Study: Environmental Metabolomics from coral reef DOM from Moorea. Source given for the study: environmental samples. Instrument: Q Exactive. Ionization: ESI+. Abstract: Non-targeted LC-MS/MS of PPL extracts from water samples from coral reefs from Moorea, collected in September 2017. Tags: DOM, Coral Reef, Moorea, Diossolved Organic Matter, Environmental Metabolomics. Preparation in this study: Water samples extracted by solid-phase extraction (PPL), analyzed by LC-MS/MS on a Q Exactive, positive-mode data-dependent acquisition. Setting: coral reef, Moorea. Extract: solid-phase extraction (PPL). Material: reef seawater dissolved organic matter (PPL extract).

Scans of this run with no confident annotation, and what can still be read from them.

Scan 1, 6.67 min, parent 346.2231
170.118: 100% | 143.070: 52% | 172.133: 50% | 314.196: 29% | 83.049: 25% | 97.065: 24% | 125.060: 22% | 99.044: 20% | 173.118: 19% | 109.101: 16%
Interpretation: Small ions: 173.118 C9H17O3+, 172.133 C9H18NO2+, 170.118 C9H16NO2+, 143.070 C7H11O3+, 125.060 C7H9O2+, 109.101 C8H13+, 99.044 C5H7O2+, 97.065 C6H9O+, 83.049 C5H7O+. No confident formula. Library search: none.

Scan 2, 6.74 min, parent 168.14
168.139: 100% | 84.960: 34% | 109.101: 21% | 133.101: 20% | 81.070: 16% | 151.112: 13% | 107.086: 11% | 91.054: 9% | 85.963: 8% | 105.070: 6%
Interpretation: Small ions: 151.112 C10H15O+, 109.101 C8H13+, 107.086 C8H11+, 81.070 C6H9+. No confident formula. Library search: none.

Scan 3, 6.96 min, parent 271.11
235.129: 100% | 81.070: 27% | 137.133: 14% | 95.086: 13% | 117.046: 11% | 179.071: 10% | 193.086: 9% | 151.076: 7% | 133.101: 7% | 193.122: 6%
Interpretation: Small ions: 151.076 C9H11O2+, 137.133 C10H17+, 133.101 C10H13+, 95.086 C7H11+, 81.070 C6H9+. No confident formula. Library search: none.

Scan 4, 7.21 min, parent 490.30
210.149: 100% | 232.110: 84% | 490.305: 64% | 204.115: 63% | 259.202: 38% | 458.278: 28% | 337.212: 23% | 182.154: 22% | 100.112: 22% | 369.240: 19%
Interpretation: Small ions: 100.112 C6H14N+. No confident formula. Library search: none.

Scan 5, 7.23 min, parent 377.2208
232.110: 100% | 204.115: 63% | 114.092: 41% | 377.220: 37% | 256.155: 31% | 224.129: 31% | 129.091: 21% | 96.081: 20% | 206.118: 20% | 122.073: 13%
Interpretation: Probably not a sample metabolite as such: calcium adduct ion, CaC15H35N3O5+.

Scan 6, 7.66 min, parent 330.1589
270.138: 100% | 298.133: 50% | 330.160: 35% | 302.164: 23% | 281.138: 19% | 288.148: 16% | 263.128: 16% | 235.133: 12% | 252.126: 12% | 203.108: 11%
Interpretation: Probably not a sample metabolite as such: calcium adduct ion, CaC14H28NO5+.

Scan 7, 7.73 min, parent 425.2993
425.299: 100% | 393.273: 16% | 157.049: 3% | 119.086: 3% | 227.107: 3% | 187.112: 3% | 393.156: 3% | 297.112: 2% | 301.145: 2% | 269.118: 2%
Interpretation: Small ions: 119.086 C9H11+. No confident formula. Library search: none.

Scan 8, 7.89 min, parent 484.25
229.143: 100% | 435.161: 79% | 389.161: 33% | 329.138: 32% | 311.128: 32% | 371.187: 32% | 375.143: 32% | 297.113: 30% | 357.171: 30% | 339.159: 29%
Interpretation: No confident formula. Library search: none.
